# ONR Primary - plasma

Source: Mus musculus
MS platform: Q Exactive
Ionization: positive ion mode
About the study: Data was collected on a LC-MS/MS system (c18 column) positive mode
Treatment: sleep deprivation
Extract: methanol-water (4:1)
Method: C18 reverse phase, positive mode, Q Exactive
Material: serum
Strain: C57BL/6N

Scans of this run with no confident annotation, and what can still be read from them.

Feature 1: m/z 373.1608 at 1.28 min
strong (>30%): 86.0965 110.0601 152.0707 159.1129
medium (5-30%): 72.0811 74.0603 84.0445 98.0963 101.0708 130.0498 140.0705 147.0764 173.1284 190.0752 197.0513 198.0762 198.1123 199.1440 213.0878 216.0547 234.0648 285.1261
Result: By mass alone: 173.1284 C8H17N2O2+, 159.1129 C7H15N2O2+, 152.0707 C8H10NO2+, 147.0764 C5H11N2O3+, 140.0705 C7H10NO2+, 130.0498 C5H8NO3+, 110.0601 C6H8NO+, 101.0708 C4H9N2O+, 98.0963 C6H12N+, 86.0965 C5H12N+, 84.0445 C4H6NO+, 74.0603 C3H8NO+, 72.0811 C4H10N+. Ranked ion formulas (unconfirmed): C16H25N2O8+ (score 0.41, explains 86%). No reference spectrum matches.

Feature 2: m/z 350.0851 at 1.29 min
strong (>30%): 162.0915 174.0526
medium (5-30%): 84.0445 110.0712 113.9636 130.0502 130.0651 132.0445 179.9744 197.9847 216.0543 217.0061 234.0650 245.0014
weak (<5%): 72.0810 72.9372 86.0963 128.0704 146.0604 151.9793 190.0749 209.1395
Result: Losses from the precursor: C6H8O6 to 174.0526. By mass alone: 130.0651 C9H8N+, 130.0502 C5H8NO3+, 110.0712 C5H8N3+, 84.0445 C4H6NO+. Formula: undetermined. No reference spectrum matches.

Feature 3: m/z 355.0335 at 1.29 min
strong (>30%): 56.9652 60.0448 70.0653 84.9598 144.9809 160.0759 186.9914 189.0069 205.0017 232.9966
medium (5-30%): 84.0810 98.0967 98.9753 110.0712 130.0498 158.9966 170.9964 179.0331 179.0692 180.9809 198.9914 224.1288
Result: Likely calcium adduct ion: CaC13H15O9+. Estimated probability 0.63.

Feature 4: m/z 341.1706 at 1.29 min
strong (>30%): 84.0809 [C5H10N+] 110.0713 236.1280 [C13H18NO3+] 341.1707 [C16H25N2O6+ precursor]
medium (5-30%): 70.0656 [C4H8N+] 82.0652 [C5H8N+] 84.0445 [C4H6NO+] 86.0964 [C5H12N+] 110.0966 [C7H12N+] 126.0912 [C7H12NO+] 130.0649 [C9H8N+] 130.0862 [C6H12NO2+] 146.0603 [C9H8NO+] 156.0771 170.0454 [C7H8NO4+] 172.0964 [C8H14NO3+] 215.1390 [C10H19N2O3+] 235.1446 [C13H19N2O2+] 253.1541 [C13H21N2O3+ (loss of C3H4O3)] 295.1636 299.1592 [C14H23N2O5+ (loss of C2H2O)] 311.1594 [C15H23N2O5+ (loss of CH2O)]
Result: Best ion formula, uncertain: C16H25N2O6+. Estimated probability 0.87.

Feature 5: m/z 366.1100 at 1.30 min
strong (>30%): 130.0499 [C5H8NO3+] 157.0763 [C10H9N2+] 203.0817 [C11H11N2O2+]
medium (5-30%): 84.0446 [C4H6NO+] 88.0394 [C3H6NO2+] 110.0714 [C5H8N3+] 120.0807 [C8H10N+] 158.0830 162.0221 [C5H8NO3S+] 174.0372 [C10H8NS+] 202.0320 [C11H8NOS+] 204.0849 220.0427 [C11H10NO2S+] 237.0711
weak (<5%): 60.0448 70.0653 86.0963 162.9689 168.9565 230.9610 349.0863 366.1153 [C16H20N3O5S+ precursor]
Result: Best ion formula, uncertain: C16H20N3O5S+. Estimated probability 0.66.
Ranked candidates for C16H19N3O5S [M+H]+: CC(=O)NC(CSC(c1c[nH]c2ccccc12)C(N)C(=O)O)C(=O)O (in silico) 0.17; something else 0.83

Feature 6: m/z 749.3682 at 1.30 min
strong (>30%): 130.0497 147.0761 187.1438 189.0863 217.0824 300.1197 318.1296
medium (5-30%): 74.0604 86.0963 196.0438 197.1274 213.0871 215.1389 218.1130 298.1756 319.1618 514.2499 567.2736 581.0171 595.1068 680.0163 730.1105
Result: By mass alone: 147.0761 C5H11N2O3+, 130.0497 C5H8NO3+, 86.0963 C5H12N+, 74.0604 C3H8NO+. Formula: undetermined. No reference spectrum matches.

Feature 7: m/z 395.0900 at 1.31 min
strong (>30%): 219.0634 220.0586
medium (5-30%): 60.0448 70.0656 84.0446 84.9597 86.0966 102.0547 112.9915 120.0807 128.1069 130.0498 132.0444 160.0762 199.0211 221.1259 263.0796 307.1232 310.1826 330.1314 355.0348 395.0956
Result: By mass alone: 130.0498 C5H8NO3+, 128.1069 C7H14NO+, 120.0807 C8H10N+, 102.0547 C4H8NO2+, 86.0966 C5H12N+, 84.0446 C4H6NO+, 70.0656 C4H8N+, 60.0448 C2H6NO+. Formula: undetermined. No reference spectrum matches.

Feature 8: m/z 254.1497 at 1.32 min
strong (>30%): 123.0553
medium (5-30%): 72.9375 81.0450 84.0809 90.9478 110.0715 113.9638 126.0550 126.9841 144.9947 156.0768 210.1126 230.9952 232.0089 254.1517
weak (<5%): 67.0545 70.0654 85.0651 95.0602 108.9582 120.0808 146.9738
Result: By mass alone: 156.0768 C6H10N3O2+, 126.0550 C6H8NO2+, 123.0553 C6H7N2O+, 110.0715 C5H8N3+, 84.0809 C5H10N+, 81.0450 C4H5N2+. Ranked ion formulas (unconfirmed): C12H20N3O3+ (score 0.17, explains 61%). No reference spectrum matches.

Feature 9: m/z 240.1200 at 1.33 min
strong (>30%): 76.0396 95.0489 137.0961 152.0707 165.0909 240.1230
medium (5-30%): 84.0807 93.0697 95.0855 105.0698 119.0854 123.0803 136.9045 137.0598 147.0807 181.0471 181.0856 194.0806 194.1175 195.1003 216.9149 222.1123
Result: Losses from the precursor: C3H9N to 181.0471. By mass alone: 95.0855 C7H11+, 84.0807 C5H10N+, 76.0396 C2H6NO2+. Ranked ion formulas (unconfirmed): C10H19NNaO4+ (score 0.08, explains 74%). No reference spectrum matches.

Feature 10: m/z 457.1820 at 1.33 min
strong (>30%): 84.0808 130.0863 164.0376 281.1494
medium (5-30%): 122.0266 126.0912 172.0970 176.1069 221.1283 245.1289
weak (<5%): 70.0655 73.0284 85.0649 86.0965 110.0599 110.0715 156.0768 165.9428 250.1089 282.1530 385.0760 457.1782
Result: Losses from the precursor: C6H8O6 to 281.1494. By mass alone: 172.0970 C8H14NO3+, 130.0863 C6H12NO2+, 126.0912 C7H12NO+, 84.0808 C5H10N+. Ranked ion formulas (unconfirmed): C21H33N2O5S2+ (score 0.21, explains 89%). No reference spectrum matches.

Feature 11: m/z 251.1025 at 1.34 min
strong (>30%): 105.0335 [C7H5O+]
medium (5-30%): 55.9349 83.0604 [C4H7N2+] 84.0445 [C4H6NO+] 122.0600 [C7H8NO+] 129.0657 [C5H9N2O2+] 205.0988 207.0766 [C10H11N2O3+ (loss of C2H4O)] 233.0928 [C12H13N2O3+ (loss of H2O)] 251.1039 [C12H15N2O4+ precursor]
weak (<5%): 81.0702 86.0965 101.0708 [C4H9N2O+] 120.0806 133.0519 161.0707 186.0219 188.1069 189.0519 206.9817 233.0420 233.1173
Result: Tentatively 5-amino-2-benzamido-5-oxopentanoic acid, NC(=O)CCC(NC(=O)c1ccccc1)C(=O)O (C12H14N2O4, [M+H]+). Class: Carboxylic acids and derivatives. Estimated probability 0.69.
Ranked candidates for C12H14N2O4 [M+H]+: 5-amino-2-benzamido-5-oxopentanoic acid, NC(=O)CCC(NC(=O)c1ccccc1)C(=O)O 0.69; something else 0.31

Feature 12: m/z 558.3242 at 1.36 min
strong (>30%): 72.0811 [C4H10N+] 84.0445 [C4H6NO+] 86.0966 [C5H12N+] 157.1334 [C8H17N2O+] 185.1288 [C9H17N2O2+] 228.1340 [C10H18N3O3+] 257.1247 [C10H17N4O4+] 258.1085 [C10H16N3O5+]
medium (5-30%): 101.0709 [C4H9N2O+] 117.1022 [C5H13N2O+] 130.0500 [C5H8NO3+] 147.0764 [C5H11N2O3+] 173.1283 [C8H17N2O2+] 213.0873 [C9H13N2O4+] 240.0975 [C10H14N3O4+] 241.0813 [C10H13N2O5+] 272.8300 275.1338 [C8H17N7O4+•] 284.1955 341.1463 [C14H21N4O6+] 349.3078 552.5686
Result: Best ion formula, uncertain: C24H44N7O8+. Estimated probability 0.54.

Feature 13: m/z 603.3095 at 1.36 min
strong (>30%): 60.0448 [C2H6NO+] 70.0655 [C4H8N+] 86.0965 [C5H12N+] 101.0710 [C4H9N2O+] 105.0657 [C3H9N2O2+] 129.0658 [C5H9N2O2+] 187.1437 [C9H19N2O2+] 215.1384 [C10H19N2O3+] 216.0981 [C8H14N3O4+] 242.1496 [C11H20N3O3+] 243.1336 [C11H19N2O4+] 260.1613 273.1193
medium (5-30%): 84.0443 [C4H6NO+] 84.0809 [C5H10N+] 129.1018 [C6H13N2O+] 181.0605 [C8H9N2O3+] 185.1652 [C10H21N2O+] 197.1281 [C10H17N2O2+] 199.0722 257.1245 [C10H17N4O4+] 344.1566
Result: Ion C24H43N8O10+, likely [M+H]+ of C24H42N8O10; structure open. Class: Carboxylic acids and derivatives. Estimated probability 0.85.
Ranked candidates for C24H42N8O10 [M+H]+: CC(C)CC(NC(=O)C(CCC(N)=O)NC(=O)C(C)NC(=O)CNC(=O)C(CCC(N)=O)NC(=O)C(N)CO)C(=O)O (in silico) 0.13; something else 0.87

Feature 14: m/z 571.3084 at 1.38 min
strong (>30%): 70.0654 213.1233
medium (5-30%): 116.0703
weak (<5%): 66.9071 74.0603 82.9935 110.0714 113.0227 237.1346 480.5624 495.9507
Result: By mass alone: 116.0703 C5H10NO2+, 70.0654 C4H8N+. Formula: undetermined. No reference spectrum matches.

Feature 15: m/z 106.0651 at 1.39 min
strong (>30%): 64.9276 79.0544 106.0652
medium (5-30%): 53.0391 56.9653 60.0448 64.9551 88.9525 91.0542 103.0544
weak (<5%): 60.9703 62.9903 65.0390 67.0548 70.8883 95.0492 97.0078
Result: Composition C7H8N+; not identified further.

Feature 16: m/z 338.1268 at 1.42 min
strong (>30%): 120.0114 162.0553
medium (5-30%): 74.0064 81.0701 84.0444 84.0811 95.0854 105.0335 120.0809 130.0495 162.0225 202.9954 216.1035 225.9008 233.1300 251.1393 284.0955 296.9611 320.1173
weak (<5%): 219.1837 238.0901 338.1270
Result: Losses from the precursor: 3 H2O to 284.0955. Ranked ion formulas (unconfirmed): C13H24NO7S+ (score 0.55, explains 78%). Top candidate: [M+H]+ of C13H23NO7S. If C13H24NO7S+: fragments: 320.1173 C13H22NO6S+, 284.0955 C13H18NO4S+, 238.0901 C12H16NO2S+, 162.0553 C9H8NO2+, 162.0225 C5H8NO3S+, 130.0495 C5H8NO3+, 120.0809 C8H10N+, 120.0114 C3H6NO2S+, 105.0335 C7H5O+, 95.0854 C7H11+, 84.0811 C5H10N+, 84.0444 C4H6NO+, 81.0701 C6H9+, 74.0064 C2H4NS+. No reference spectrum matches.

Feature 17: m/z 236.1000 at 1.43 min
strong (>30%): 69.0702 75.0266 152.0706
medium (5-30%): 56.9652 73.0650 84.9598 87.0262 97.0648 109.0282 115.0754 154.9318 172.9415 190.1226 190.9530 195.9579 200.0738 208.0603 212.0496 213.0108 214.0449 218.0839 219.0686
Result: By mass alone: 152.0706 C8H10NO2+, 115.0754 C6H11O2+, 97.0648 C6H9O+, 73.0650 C4H9O+, 69.0702 C5H9+. Formula: undetermined. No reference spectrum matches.

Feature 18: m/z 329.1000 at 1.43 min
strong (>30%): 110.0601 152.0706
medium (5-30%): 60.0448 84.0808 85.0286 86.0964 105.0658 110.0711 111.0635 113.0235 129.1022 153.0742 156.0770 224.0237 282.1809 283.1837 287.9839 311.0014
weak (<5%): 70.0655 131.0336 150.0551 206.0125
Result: By mass alone: 156.0770 C6H10N3O2+, 152.0706 C8H10NO2+, 129.1022 C6H13N2O+, 113.0235 C5H5O3+, 110.0711 C5H8N3+, 110.0601 C6H8NO+, 105.0658 C3H9N2O2+, 86.0964 C5H12N+, 85.0286 C4H5O2+, 84.0808 C5H10N+, 60.0448 C2H6NO+. Formula: undetermined. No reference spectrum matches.

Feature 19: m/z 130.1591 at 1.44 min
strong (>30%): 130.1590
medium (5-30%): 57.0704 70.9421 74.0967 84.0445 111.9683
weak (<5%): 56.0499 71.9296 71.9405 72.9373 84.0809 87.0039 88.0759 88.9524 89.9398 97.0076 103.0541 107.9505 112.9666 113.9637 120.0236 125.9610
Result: Composition C8H20N+; not identified further.

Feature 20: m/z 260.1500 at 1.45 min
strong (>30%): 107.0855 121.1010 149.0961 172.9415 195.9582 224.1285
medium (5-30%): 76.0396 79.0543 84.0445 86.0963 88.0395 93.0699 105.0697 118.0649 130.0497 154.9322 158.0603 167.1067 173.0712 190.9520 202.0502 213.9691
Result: Losses from the precursor: 2 H2O to 224.1285. Ranked ion formulas (unconfirmed): C12H22NO5+ (score 0.61, explains 66%). Top candidate: [M+H]+ of C12H21NO5. If C12H22NO5+: fragments: 224.1285 C12H18NO3+, 167.1067 C10H15O2+, 158.0603 C10H8NO+, 149.0961 C10H13O+, 130.0497 C5H8NO3+, 121.1010 C9H13+, 118.0649 C8H8N+, 107.0855 C8H11+, 105.0697 C8H9+, 93.0699 C7H9+, 88.0395 C3H6NO2+, 86.0963 C5H12N+, 84.0445 C4H6NO+, 79.0543 C6H7+, 76.0396 C2H6NO2+. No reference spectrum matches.

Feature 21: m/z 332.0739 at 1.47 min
strong (>30%): 105.0335 [C7H5O+] 156.0420 [C8H7NNaO+] 199.0211 [C6H8NaO6+]
medium (5-30%): 70.0655 [C4H8N+] 84.0809 [C5H10N+] 86.0967 118.0650 [C8H8N+] 120.0808 [C8H10N+] 128.1070 141.0183 [C6H5O4+] 173.0921 199.1437 241.1045 241.1548 308.9016
weak (<5%): 129.1022 156.1021 181.0106 187.0871 201.0871 209.9849 259.1345
Result: Tentatively Indoxyl-beta-glucuronide, O=C(O)C1OC(Oc2c[nH]c3ccccc23)C(O)C(O)C1O or a related isomer (C14H15NO7, [M+Na]+). Estimated probability 0.56.
Ranked candidates for C14H15NO7 [M+Na]+: Indoxyl-beta-glucuronide, O=C(O)C1OC(Oc2c[nH]c3ccccc23)C(O)C(O)C1O 0.39; N#CC(OC1OC(C(=O)O)C(O)C(O)C1O)c1ccccc1 0.05; O=C(OC1=NCc2ccccc21)C1OC(O)(CO)C(O)C1O 0.05; N#CCc1ccc(OC2OC(C(=O)O)C(O)C(O)C2O)cc1 (in silico) 0.04; O=C(O)C1OC(Oc2cc3ccccc3[nH]2)C(O)C(O)C1O 0.03; something else 0.44

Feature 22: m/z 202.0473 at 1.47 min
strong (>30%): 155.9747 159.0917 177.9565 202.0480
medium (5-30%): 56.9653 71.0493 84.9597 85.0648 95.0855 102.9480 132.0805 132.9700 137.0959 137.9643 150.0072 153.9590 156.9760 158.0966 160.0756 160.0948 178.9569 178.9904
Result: Composition C9H9NNaO3+; not identified further. This ion alone may not settle the call. Much of the strong signal is not assigned to this ion.
